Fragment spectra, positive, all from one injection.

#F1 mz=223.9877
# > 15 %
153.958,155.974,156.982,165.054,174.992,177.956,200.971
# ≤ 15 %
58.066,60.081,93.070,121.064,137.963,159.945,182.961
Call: Likely inorganic or metal-containing ion. (p = 0.80). Observed at 5.8 min.

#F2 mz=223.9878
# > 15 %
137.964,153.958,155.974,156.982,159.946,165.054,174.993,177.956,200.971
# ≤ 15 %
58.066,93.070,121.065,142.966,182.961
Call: Likely inorganic or metal-containing ion. (p = 0.80). Observed at 6.0 min.

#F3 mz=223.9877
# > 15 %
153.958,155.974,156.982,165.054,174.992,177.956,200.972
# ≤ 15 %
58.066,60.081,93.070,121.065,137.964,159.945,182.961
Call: Likely inorganic or metal-containing ion. (p = 0.80). Observed at 6.4 min.

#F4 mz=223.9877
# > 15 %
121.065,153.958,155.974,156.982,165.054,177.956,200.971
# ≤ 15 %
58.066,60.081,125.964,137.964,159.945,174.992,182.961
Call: Likely inorganic or metal-containing ion. (p = 0.80). Observed at 6.5 min.

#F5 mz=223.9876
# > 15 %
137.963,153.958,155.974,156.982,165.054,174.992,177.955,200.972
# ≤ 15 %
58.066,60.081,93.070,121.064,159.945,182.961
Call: Likely inorganic or metal-containing ion. (p = 0.80). Observed at 6.9 min.

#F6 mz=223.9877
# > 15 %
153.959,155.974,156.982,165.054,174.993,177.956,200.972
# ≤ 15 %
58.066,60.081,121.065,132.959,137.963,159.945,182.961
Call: Likely inorganic or metal-containing ion. (p = 0.80). Observed at 7.1 min.

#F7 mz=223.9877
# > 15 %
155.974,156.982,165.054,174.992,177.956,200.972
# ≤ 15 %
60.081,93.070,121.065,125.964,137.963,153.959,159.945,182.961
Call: Likely inorganic or metal-containing ion. (p = 0.80). Observed at 7.3 min.

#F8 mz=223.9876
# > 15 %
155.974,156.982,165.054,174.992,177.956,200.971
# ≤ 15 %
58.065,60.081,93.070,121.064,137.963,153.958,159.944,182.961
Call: Likely inorganic or metal-containing ion. (p = 0.80). Observed at 7.4 min.

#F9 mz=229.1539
# > 15 %
86.097 [C5H12N+],116.070 [C5H10NO2+]
# ≤ 15 %
130.966,148.976,229.155 [C11H21N2O3+ (precursor)]
Call: Ion C11H21N2O3+, likely [M+H]+ of C11H20N2O3; structure open. Class: Carboxylic acids and derivatives. (p = 0.71). Observed at 7.5 min.
Structure candidates for C11H20N2O3 [M+H]+, most likely first: H-Ile-Pro-OH, CCC(C)C(N)C(=O)N1CCCC1C(=O)O: 0.40 | Leucylproline, CC(C)CC(N)C(=O)N1CCCC1C(=O)O: 0.08 | other: 0.52

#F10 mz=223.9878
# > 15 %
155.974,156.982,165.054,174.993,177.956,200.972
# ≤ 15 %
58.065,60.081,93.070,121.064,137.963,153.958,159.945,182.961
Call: Likely inorganic or metal-containing ion. (p = 0.80). Observed at 7.8 min.

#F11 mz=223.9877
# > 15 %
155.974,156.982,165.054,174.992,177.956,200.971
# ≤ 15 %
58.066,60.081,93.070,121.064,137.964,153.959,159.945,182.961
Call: Likely inorganic or metal-containing ion. (p = 0.80). Observed at 8.2 min.

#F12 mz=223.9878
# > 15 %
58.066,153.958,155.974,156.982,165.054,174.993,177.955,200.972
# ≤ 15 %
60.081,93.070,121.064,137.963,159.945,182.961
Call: Likely inorganic or metal-containing ion. (p = 0.80). Observed at 8.5 min.

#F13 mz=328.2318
# > 15 %
89.060 [C4H9O2+],98.984,133.085 [C6H13O3+],177.112 [C8H17O4+],283.174 [C12H27O7+ (loss of C2H7N)]
# ≤ 15 %
63.059,86.097,174.991,282.194
Call: Best ion formula, uncertain: C14H34NO7+. (p = 0.67). Observed at 8.9 min.

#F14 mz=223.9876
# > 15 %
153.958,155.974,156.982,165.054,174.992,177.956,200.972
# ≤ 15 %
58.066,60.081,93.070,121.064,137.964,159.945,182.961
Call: Likely inorganic or metal-containing ion. (p = 0.80). Observed at 8.9 min.

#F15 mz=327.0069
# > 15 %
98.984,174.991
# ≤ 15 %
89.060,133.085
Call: Best ion formula, uncertain: C9H19Cl3O4P+. Observed at 9.1 min.

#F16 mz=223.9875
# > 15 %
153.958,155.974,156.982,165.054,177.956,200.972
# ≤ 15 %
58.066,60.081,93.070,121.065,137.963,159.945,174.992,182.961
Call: Likely inorganic or metal-containing ion. (p = 0.80). Observed at 9.3 min.

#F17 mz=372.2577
# > 15 %
89.060 [C4H9O2+],133.085 [C6H13O3+],177.112 [C8H17O4+],327.200 [C14H31O8+ (loss of C2H7N)]
# ≤ 15 %
78.075,86.097,87.044,103.039 [C4H7O3+],138.160,146.059,147.928,227.173,239.148,283.173
Call: Ion C16H38NO8+, likely [M+NH4]+ of C16H34O8; structure open. Class: Organooxygen compounds. (p = 0.86). Observed at 9.3 min.
Structure candidates for C16H34O8 [M+NH4]+, most likely first: CCOCCOCCOCCOCCOCCOCCOCCO: 0.30 | CCC(O)COCCOCCOCCOCCOCCOCCO: 0.05 | other: 0.65

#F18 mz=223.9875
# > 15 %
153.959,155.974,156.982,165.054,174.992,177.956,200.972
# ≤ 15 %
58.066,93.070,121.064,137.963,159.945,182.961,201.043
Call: Likely inorganic or metal-containing ion. (p = 0.80). Observed at 9.5 min.

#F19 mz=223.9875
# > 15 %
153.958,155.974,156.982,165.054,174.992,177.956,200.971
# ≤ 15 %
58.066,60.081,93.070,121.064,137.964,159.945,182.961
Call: Likely inorganic or metal-containing ion. (p = 0.80). Observed at 9.6 min.

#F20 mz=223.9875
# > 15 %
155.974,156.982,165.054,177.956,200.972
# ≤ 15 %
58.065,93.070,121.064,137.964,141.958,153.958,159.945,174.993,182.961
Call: Likely inorganic or metal-containing ion. (p = 0.80). Observed at 9.8 min.

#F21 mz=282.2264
# > 15 %
59.050 [C3H7O+],103.075 [C5H11O2+],237.168 [C11H25O5+ (loss of C2H7N)]
# ≤ 15 %
74.097,75.100,114.854,117.091 [C6H13O2+],161.116,265.096
Call: Ion C13H32NO5+, likely [M+NH4]+ of C13H28O5; structure open. Class: Organooxygen compounds. (p = 0.70). Observed at 9.8 min.

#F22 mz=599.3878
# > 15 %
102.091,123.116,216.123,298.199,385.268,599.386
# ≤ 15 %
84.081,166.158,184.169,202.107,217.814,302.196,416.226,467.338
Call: Fragments with one fitting formula: 123.116 C9H15+, 102.091 C5H12NO+, 84.081 C5H10N+. Ranked ion formulas (unconfirmed): C31H55N2O9+, score 0.36. Observed at 10.0 min.

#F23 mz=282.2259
# > 15 %
59.050 [C3H7O+],103.075 [C5H11O2+],117.091 [C6H13O2+],237.169 [C11H25O5+ (loss of C2H7N)]
# ≤ 15 %
59.012,161.117
Call: Ion C13H32NO5+, likely [M+NH4]+ of C13H28O5; structure open. Class: Organooxygen compounds. (p = 0.70). Observed at 10.0 min.

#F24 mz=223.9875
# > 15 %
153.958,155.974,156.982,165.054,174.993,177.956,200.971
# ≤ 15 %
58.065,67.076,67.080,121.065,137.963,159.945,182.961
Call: Likely inorganic or metal-containing ion. (p = 0.80). Observed at 10.2 min.

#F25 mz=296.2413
# > 15 %
59.050 [C3H7O+],117.091 [C6H13O2+]
# ≤ 15 %
57.034 [C3H5O+],80.871,91.905,96.897,143.968,175.133,236.190,249.233,251.185 [C12H27O5+ (loss of C2H7N)]
Call: Ion C14H34NO5+, likely [M+NH4]+ of C14H30O5; structure open. (p = 0.71). Observed at 10.3 min.
Structure candidates for C14H30O5 [M+NH4]+, most likely first: CCOCC(C)OCC(C)OCC(C)OCC(C)O: 0.27 | 2-[2-[2-(2-ethoxypropoxy)propoxy]propoxy]propan-1-ol, CCOC(C)COC(C)COC(C)COC(C)CO: 0.08 | CCOCCCOCCCOCCCOCCCO (in silico): 0.03 | other: 0.62

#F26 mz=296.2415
# > 15 %
59.050 [C3H7O+],117.091 [C6H13O2+]
# ≤ 15 %
57.034 [C3H5O+],99.080,135.101,175.132,251.184 [C12H27O5+ (loss of C2H7N)]
Call: Ion C14H34NO5+, likely [M+NH4]+ of C14H30O5; structure open. (p = 0.71). Observed at 10.5 min.
Structure candidates for C14H30O5 [M+NH4]+, most likely first: CCOCC(C)OCC(C)OCC(C)OCC(C)O: 0.27 | 2-[2-[2-(2-ethoxypropoxy)propoxy]propoxy]propan-1-ol, CCOC(C)COC(C)COC(C)COC(C)CO: 0.08 | CCOCCCOCCCOCCCOCCCO (in silico): 0.03 | other: 0.62

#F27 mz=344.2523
# > 15 %
72.081 [C4H10N+],86.097 [C5H12N+],185.164 [C10H21N2O+],213.159 [C11H21N2O2+],245.186 [C12H25N2O3+ (loss of C5H9NO)]
# ≤ 15 %
74.097 [C4H12N+],199.181,274.899,292.874
Call: Tentatively Val-Leu-Ile, CCC(C)C(NC(=O)C(CC(C)C)NC(=O)C(N)C(C)C)C(=O)O or a related isomer (C17H33N3O4, [M+H]+). Class: Polypeptides. (p = 0.52). Observed at 10.5 min.
Structure candidates for C17H33N3O4 [M+H]+, most likely first: Val-Ile-Ile, CCC(C)C(NC(=O)C(NC(=O)C(N)C(C)C)C(C)CC)C(=O)O: 0.06 | Val-Ile-Leu, CCC(C)C(NC(=O)C(N)C(C)C)C(=O)NC(CC(C)C)C(=O)O: 0.04 | Val-Leu-Ile, CCC(C)C(NC(=O)C(CC(C)C)NC(=O)C(N)C(C)C)C(=O)O: 0.03 | other: 0.87

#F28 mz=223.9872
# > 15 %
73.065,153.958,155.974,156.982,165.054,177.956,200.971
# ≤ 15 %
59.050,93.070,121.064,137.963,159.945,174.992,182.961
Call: Likely inorganic or metal-containing ion. (p = 0.80). Observed at 10.5 min.

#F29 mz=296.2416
# > 15 %
59.050 [C3H7O+],117.091 [C6H13O2+]
# ≤ 15 %
57.034 [C3H5O+],135.101,175.132,251.184 [C12H27O5+ (loss of C2H7N)]
Call: Ion C14H34NO5+, likely [M+NH4]+ of C14H30O5; structure open. (p = 0.71). Observed at 10.6 min.
Structure candidates for C14H30O5 [M+NH4]+, most likely first: CCOCC(C)OCC(C)OCC(C)OCC(C)O: 0.27 | 2-[2-[2-(2-ethoxypropoxy)propoxy]propoxy]propan-1-ol, CCOC(C)COC(C)COC(C)COC(C)CO: 0.08 | CCOCCCOCCCOCCCOCCCO (in silico): 0.03 | other: 0.62

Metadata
Sample origin: Lutibacter oceani
MS platform: Q Exactive Plus
Preparation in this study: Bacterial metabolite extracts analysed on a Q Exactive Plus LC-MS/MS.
Material: bacterial metabolite extract
Setting: Wadden Sea isolate
Dataset: microbeMASST submission MPI Bremen
